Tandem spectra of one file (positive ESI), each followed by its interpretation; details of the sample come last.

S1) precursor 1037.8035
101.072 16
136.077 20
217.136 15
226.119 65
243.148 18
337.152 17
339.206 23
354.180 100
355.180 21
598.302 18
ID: By mass alone: 101.072 C4H9N2O+. No formula scored well. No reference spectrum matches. Eluted at 283 s.

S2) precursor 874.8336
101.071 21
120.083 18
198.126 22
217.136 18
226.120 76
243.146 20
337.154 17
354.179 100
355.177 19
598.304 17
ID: By mass alone: 101.071 C4H9N2O+. No formula scored well. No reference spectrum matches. Eluted at 286 s.

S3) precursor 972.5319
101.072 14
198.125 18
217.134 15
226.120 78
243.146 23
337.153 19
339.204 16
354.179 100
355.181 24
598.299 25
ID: By mass alone: 101.072 C4H9N2O+. No formula scored well. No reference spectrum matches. Eluted at 286 s.

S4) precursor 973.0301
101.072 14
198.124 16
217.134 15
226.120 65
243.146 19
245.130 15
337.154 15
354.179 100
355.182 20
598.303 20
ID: By mass alone: 101.072 C4H9N2O+. No formula scored well. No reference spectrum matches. Eluted at 288 s.

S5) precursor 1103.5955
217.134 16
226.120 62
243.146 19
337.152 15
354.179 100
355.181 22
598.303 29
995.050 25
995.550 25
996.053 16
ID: Tentative composition C54H79N12O13+. Eluted at 289 s.
Fragment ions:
- 217.134: C13H17N2O+
- 226.120: C10H16N3O3+
- 243.146: C10H19N4O3+

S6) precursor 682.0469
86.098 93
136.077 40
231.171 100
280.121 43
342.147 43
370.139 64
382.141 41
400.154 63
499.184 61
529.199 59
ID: By mass alone: 86.098 C5H12N+. Possible markers: 86.098 (leucine or isoleucine immonium). No formula scored well. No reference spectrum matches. Eluted at 291 s.

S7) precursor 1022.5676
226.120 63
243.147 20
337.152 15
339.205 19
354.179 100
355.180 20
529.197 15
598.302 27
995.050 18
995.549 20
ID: No formula scored well. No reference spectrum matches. Eluted at 292 s.

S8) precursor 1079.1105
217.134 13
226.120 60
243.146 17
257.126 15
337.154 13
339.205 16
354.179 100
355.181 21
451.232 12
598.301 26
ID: No formula scored well. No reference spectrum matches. Eluted at 295 s.

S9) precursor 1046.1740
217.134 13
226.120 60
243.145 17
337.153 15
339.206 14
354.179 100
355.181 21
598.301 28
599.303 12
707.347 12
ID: No formula scored well. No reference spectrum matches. Eluted at 296 s.

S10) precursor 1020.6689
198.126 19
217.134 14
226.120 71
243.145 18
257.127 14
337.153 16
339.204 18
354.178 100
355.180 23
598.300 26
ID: No formula scored well. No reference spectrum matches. Eluted at 296 s.

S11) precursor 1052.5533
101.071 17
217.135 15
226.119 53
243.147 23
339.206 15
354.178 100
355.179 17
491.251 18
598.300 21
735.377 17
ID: [M+H]+ of C55H73N9O12; a weak lead is CC(NC(=O)C(NC(=O)C(N)Cc1ccccc1)C(C)C)C(=O)N1CCCC1C(=O)NC(Cc1ccccc1)C(=O)N1CCCC1C(=O)NC(CCC(=O)O)C(=O)NC(C(=O)NC(Cc1ccccc1)C(=O)O)C(C)C or something close to it. Class: Carboxylic acids and derivatives. This scan alone may not settle the call. Eluted at 298 s.
Fragment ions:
- 101.071: C4H9N2O+
- 217.135: C13H17N2O+
- 226.119: C10H16N3O3+
- 243.147: C10H19N4O3+
Candidates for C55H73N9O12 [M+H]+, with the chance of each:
- CC(NC(=O)C(NC(=O)C(N)Cc1ccccc1)C(C)C)C(=O)N1CCCC1C(=O)NC(Cc1ccccc1)C(=O)N1CCCC1C(=O)NC(CCC(=O)O)C(=O)NC(C(=O)NC(Cc1ccccc1)C(=O)O)C(C)C: 59%
- something else: 41%

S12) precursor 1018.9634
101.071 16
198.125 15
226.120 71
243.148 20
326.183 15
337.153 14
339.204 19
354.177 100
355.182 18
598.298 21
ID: By mass alone: 101.071 C4H9N2O+. No formula scored well. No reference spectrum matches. Eluted at 298 s.

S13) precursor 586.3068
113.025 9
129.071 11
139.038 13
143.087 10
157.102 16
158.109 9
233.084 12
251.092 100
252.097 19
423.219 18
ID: By mass alone: 157.102 C12H13+, 113.025 C5H5O3+. No formula scored well. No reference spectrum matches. Eluted at 299 s.

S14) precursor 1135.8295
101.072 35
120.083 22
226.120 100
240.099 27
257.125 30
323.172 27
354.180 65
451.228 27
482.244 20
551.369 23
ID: By mass alone: 101.072 C4H9N2O+. No formula scored well. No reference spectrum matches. Eluted at 302 s.

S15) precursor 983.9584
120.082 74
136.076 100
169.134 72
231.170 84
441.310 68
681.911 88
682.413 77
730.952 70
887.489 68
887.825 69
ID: By mass alone: 120.082 C8H10N+. Possible markers: 120.082 (phenylalanine immonium). No formula scored well. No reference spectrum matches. Eluted at 303 s.

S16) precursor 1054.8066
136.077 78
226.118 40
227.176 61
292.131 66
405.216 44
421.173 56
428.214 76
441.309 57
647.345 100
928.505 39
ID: No formula scored well. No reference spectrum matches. Eluted at 304 s.

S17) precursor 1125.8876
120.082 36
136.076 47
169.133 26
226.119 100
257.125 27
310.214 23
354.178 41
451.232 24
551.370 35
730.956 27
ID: No formula scored well. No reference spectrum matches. Eluted at 306 s.

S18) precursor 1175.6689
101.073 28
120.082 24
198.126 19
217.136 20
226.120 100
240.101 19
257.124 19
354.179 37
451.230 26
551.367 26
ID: By mass alone: 120.082 C8H10N+. Possible markers: 120.082 (phenylalanine immonium). No formula scored well. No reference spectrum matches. Eluted at 306 s.

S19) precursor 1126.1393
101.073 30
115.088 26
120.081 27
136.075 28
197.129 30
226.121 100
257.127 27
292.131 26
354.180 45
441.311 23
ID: By mass alone: 115.088 C5H11N2O+. No formula scored well. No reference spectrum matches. Eluted at 307 s.

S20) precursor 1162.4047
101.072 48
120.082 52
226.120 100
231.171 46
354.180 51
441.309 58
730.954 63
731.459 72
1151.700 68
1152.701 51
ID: By mass alone: 120.082 C8H10N+, 101.072 C4H9N2O+. Possible markers: 120.082 (phenylalanine immonium). No formula scored well. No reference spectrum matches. Eluted at 310 s.

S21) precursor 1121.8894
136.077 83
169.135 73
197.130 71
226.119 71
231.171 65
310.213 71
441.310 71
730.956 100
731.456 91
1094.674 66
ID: No formula scored well. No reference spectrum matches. Eluted at 310 s.

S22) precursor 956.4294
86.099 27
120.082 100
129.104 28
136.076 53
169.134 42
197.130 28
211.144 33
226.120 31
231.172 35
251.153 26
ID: By mass alone: 120.082 C8H10N+. Possible markers: 120.082 (phenylalanine immonium). No formula scored well. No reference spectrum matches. Eluted at 310 s.

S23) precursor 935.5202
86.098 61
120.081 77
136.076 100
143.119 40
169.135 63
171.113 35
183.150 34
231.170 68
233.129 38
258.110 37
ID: By mass alone: 120.081 C8H10N+, 86.098 C5H12N+. Possible markers: 120.081 (phenylalanine immonium), 86.098 (leucine or isoleucine immonium). No formula scored well. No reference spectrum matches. Eluted at 319 s.

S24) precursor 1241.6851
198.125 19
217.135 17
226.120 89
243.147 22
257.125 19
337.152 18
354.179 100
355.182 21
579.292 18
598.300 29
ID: No formula scored well. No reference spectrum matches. Eluted at 320 s.

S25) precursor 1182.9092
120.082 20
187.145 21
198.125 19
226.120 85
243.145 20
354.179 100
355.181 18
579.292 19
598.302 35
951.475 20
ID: By mass alone: 120.082 C8H10N+. Possible markers: 120.082 (phenylalanine immonium). No formula scored well. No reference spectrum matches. Eluted at 320 s.

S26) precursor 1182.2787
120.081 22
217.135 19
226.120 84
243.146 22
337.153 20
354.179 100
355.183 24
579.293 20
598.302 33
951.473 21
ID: By mass alone: 120.081 C8H10N+. Possible markers: 120.081 (phenylalanine immonium). No formula scored well. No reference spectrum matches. Eluted at 321 s.

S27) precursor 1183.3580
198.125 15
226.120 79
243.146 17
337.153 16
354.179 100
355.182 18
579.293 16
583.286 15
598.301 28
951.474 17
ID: No formula scored well. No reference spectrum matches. Eluted at 322 s.

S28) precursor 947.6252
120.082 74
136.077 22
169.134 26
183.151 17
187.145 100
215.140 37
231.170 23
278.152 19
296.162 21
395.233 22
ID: By mass alone: 120.082 C8H10N+. Possible markers: 120.082 (phenylalanine immonium). No formula scored well. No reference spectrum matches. Eluted at 322 s.

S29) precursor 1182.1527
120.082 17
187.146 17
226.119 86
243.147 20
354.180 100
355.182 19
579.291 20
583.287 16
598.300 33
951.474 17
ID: By mass alone: 120.082 C8H10N+. Possible markers: 120.082 (phenylalanine immonium). No formula scored well. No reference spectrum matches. Eluted at 322 s.

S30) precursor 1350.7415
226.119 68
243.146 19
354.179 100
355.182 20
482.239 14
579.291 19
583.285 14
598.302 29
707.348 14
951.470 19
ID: No formula scored well. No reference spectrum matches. Eluted at 324 s.

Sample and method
Source given for the study: food metagenome
MS platform: maXis
Extract: ethanol-water (19:1)
Setting: solid material, frozen
Food category: food_source_complex
Material: Pizza_with_pepperoni_from_restaurant_or_fast_food_regular_crust
Method: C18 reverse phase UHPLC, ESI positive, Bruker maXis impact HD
Study: GFOP - Food - Beverage - Data set 1
